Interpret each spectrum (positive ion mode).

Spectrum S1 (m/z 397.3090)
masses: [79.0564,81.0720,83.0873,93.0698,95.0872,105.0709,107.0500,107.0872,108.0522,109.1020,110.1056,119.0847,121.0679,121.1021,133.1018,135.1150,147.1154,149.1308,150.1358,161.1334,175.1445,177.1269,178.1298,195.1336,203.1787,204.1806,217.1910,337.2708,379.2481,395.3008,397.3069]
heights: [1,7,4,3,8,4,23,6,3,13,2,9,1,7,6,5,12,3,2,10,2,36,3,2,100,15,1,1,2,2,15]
Ranked ion formulas (unconfirmed): C27H41O2+ (84% of fragment height). Assuming C27H41O2+: fragments: 203.1787 C15H23+, 177.1269 C12H17O+, 161.1334 C12H17+, 147.1154 C11H15+, 135.1150 C10H15+, 133.1018 C10H13+, 121.1021 C9H13+, 119.0847 C9H11+, 109.1020 C8H13+, 107.0872 C8H11+, 107.0500 C7H7O+, 105.0709 C8H9+, 95.0872 C7H11+. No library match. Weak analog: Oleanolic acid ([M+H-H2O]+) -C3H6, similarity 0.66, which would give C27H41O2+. RT = 13.5 min

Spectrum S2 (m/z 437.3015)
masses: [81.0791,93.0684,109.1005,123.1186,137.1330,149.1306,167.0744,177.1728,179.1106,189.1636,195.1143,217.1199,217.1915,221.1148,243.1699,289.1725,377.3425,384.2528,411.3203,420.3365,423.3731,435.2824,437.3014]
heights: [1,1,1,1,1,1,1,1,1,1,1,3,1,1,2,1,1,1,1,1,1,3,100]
C27H42NaO3+; most likely C27H42O3 as [M+Na]+. No structure assigned. A better scan would help confirm this. Estimated probability 0.74. RT = 13.6 min.
Peak formulas, by exact mass: m/z 137.1330 C10H17+ | m/z 189.1636 C14H21+ | m/z 243.1699 C15H24NaO+ | m/z 437.3014 precursor

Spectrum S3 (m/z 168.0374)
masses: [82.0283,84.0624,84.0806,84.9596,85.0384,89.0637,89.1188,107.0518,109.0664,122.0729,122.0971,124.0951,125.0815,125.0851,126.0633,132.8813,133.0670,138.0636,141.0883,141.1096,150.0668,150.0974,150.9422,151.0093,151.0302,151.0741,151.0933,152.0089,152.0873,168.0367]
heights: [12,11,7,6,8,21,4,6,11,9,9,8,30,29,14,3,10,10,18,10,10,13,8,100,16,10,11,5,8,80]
Precursor loses NH3 to 151.0093. By mass alone: 85.0384 C3H5N2O+. No confident formula. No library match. RT = 13.6 min

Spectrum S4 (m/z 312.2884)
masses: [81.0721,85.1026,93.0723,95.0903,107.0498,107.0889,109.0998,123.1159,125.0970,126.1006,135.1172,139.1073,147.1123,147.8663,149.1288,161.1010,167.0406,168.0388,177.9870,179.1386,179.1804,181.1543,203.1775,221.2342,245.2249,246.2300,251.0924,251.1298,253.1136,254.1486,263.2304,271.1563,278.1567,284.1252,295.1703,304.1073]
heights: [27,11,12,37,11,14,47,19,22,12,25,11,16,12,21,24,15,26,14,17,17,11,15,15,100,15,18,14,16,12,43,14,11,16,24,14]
Ion formula probably C19H38NO2+. Much of the strong signal is not assigned to this ion. RT = 13.6 min

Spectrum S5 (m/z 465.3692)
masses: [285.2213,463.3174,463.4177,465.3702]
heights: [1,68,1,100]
Composition C30H50NaO2+; not identified further. Another ion of the same compound would help confirm this. RT = 13.8 min

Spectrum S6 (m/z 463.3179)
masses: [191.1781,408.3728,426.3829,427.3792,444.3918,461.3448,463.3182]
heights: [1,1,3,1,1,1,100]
Composition C29H44NaO3+; not identified further. Another ion of the same compound would help confirm this. RT = 13.8 min

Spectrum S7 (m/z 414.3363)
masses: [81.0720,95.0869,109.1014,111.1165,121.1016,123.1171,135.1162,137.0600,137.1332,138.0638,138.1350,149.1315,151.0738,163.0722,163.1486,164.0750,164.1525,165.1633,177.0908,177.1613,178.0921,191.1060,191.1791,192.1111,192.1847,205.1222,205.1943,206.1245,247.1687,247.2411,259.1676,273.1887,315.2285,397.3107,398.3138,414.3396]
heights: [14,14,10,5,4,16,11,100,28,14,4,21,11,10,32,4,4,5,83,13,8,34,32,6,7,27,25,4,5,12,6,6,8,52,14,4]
Tentatively delta-Tocotrienol, CC(C)=CCCC(C)=CCCC(C)=CCCC1(C)CCc2cc(O)cc(C)c2O1 or a related isomer (C27H40O2, [M+NH4]+). Likely class: Prenol lipids. Estimated probability 0.69. RT = 13.9 min.
Peak formulas, by exact mass: m/z 95.0869 C7H11+ | m/z 109.1014 C8H13+ | m/z 111.1165 C8H15+ | m/z 121.1016 C9H13+ | m/z 123.1171 C9H15+ | m/z 135.1162 C10H15+ | m/z 137.0600 C8H9O2+ | m/z 137.1332 C10H17+ | m/z 149.1315 C11H17+ | m/z 151.0738 C9H11O2+ | m/z 163.1486 C12H19+ | m/z 165.1633 C12H21+ | m/z 177.0908 C11H13O2+ | m/z 177.1613 C13H21+ | m/z 191.1060 C12H15O2+ | m/z 191.1791 C14H23+ | m/z 205.1222 C13H17O2+ | m/z 205.1943 C15H25+ | m/z 247.1687 C16H23O2+ | m/z 247.2411 C18H31+ | m/z 259.1676 C17H23O2+ | m/z 315.2285 C21H31O2+ loss of C6H13N | m/z 397.3107 C27H41O2+ loss of NH3 | m/z 414.3396 precursor
Candidates for C27H40O2 [M+NH4]+, with the chance of each: delta-Tocotrienol, CC(C)=CCCC(C)=CCCC(C)=CCCC1(C)CCc2cc(O)cc(C)c2O1 0.13 | CC(C)=CCCC(C)=CCCC(C)=CCCC1(C)CCc2cc(O)c(C)cc2O1 0.05 | CC(C)=CCCC(C)=CCCC(C)=CCCC1(C)CCc2c(ccc(O)c2C)O1 0.04 | CC(C)=CCCC(C)=CCCC(C)=CCCC1(C)CCc2c(C)ccc(O)c2O1 0.03 | other 0.75

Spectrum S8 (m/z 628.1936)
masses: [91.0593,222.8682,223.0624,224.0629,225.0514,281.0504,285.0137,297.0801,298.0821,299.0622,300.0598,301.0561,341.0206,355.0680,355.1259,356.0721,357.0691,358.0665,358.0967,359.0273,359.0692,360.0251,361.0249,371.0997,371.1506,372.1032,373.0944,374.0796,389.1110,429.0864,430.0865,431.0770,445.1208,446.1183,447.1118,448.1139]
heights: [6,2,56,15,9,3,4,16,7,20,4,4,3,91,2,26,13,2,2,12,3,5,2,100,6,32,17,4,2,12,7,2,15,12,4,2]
Reads as siloxane background ion. Estimated probability 0.95. RT = 13.9 min

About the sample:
Instrument: Maxis II q-TOF
Preparation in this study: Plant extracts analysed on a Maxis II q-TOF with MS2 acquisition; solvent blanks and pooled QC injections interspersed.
This injection: run type: pooled QC
Project: Various plant parts
Accession: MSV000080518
